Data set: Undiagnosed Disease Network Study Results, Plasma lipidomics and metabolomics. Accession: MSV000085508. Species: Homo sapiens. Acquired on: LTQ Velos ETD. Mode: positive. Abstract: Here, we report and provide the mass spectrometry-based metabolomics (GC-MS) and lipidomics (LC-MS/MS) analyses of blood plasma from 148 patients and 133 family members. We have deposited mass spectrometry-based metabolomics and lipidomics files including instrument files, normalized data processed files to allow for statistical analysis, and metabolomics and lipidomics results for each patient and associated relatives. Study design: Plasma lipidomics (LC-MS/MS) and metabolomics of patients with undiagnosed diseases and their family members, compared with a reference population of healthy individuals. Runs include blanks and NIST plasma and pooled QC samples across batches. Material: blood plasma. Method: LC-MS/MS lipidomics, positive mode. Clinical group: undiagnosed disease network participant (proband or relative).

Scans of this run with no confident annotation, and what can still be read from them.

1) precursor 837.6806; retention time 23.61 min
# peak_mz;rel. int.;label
146.982;210;C2H5NaO4P+
184.073;33;
632.635;66;
653.601;51;
654.615;1000;
778.608;641;C44H86NNaO6P+ loss of C3H9N
837.680;70;C47H95N2NaO6P+ (precursor)
Result: Probably SM 42:1;O2, C47H95N2O6P, as [M+Na]+.

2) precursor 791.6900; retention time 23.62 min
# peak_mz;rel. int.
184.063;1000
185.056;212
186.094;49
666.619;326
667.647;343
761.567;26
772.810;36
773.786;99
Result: Ion formula probably C45H94N2O6P+. The selected precursor is its M+2 isotope peak.

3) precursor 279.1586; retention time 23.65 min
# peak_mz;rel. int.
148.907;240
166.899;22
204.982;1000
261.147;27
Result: Ion formula probably C16H23O4+. Much of the strong signal is not assigned to this ion.

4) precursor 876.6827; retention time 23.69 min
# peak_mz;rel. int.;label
184.051;1000;C12H8O2+•
526.333;263;
542.378;54;
590.540;66;
601.385;44;
795.644;41;C51H88O4P+ loss of CH7NO3
796.661;37;
816.527;90;
817.639;83;
825.591;44;
Result: Ion formula probably C52H95NO7P+. This scan alone may not settle the call.

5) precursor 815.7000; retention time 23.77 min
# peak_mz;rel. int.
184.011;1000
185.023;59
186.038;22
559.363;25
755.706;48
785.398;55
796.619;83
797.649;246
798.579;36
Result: The ion is C47H96N2O6P+. This scan alone may not settle the call.

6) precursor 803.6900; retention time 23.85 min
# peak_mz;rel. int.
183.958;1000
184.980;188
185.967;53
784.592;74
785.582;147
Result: Ion formula probably C46H94N2O6P+. The selected precursor is its M+2 isotope peak.

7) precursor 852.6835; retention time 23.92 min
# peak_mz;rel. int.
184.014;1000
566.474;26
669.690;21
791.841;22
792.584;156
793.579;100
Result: Ion formula probably C50H95NO7P+. This scan alone may not settle the call.

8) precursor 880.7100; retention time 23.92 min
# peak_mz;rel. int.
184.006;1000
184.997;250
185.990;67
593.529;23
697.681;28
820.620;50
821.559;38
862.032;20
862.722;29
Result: The ion is C52H99NO7P+. This scan alone may not settle the call.

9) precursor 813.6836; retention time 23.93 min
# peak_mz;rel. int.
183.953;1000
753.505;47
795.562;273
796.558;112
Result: Ion formula probably C47H94N2O6P+. This scan alone may not settle the call. Much of the strong signal is not assigned to this ion.

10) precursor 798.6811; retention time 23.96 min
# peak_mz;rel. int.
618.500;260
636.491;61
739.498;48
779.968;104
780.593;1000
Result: The ion is C47H92NO8+. This scan alone may not settle the call.

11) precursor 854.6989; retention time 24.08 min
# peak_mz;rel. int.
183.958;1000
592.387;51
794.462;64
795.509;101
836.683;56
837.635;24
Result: Ion formula probably C50H97NO7P+. This scan alone may not settle the call. Much of the strong signal is not assigned to this ion.

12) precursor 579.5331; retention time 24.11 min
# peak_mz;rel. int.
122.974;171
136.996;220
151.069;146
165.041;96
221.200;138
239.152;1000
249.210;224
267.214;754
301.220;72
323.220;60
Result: The ion is C37H71O4+. This scan alone may not settle the call. Much of the strong signal is not assigned to this ion.

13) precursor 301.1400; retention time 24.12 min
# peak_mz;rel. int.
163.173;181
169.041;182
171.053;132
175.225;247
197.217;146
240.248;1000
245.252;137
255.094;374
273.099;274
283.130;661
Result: The ion is C16H22NaO4+. Another ion of the same compound would help confirm this.

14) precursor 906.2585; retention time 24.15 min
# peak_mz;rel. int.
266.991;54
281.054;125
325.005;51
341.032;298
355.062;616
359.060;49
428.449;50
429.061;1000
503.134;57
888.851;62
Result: Likely siloxane background ion. This scan alone may not settle the call.

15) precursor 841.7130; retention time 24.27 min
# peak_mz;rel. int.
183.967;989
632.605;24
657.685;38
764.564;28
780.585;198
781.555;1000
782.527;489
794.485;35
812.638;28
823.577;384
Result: The ion is C49H98N2O6P+. This scan alone may not settle the call. Much of the strong signal is not assigned to this ion.
